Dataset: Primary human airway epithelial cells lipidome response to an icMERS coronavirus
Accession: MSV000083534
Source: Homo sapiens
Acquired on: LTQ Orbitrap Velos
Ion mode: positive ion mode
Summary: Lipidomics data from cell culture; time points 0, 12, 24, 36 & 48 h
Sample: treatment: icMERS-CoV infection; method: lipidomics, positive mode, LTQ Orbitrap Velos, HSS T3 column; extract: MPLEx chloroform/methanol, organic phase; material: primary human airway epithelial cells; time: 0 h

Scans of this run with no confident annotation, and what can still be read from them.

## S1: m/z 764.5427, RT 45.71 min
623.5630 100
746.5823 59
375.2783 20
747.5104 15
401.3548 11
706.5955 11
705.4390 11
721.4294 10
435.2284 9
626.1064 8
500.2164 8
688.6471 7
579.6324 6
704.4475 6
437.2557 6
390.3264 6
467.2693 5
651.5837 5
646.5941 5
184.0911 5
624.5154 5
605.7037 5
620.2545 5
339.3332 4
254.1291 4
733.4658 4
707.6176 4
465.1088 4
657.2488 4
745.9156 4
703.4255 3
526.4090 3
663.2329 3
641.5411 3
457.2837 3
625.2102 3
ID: Best ion formula, uncertain: C40H79NO10P+. This scan alone may not settle the call.

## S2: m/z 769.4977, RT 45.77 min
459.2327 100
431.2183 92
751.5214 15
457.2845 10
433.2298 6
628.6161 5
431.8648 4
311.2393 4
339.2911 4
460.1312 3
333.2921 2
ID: Best ion formula, uncertain: C40H75NaO10P+.
Assigned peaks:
459.2327 = C19H40O10P+

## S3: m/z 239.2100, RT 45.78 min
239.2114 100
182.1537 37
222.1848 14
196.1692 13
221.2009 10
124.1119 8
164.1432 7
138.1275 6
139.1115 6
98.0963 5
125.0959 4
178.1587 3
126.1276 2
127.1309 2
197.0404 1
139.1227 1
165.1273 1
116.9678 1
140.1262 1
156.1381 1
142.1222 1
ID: C14H27N2O+; most likely C14H26N2O as [M+H]+. No structure assigned. Confidence 0.72.
Assigned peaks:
239.2114 = precursor
222.1848 = C14H24NO+
221.2009 = C14H25N2+
196.1692 = C12H22NO+
182.1537 = C11H20NO+
178.1587 = C12H20N+
164.1432 = C11H18N+
139.1115 = C9H15O+
138.1275 = C9H16N+
126.1276 = C8H16N+
125.0959 = C8H13O+
124.1119 = C8H14N+
98.0963 = C6H12N+
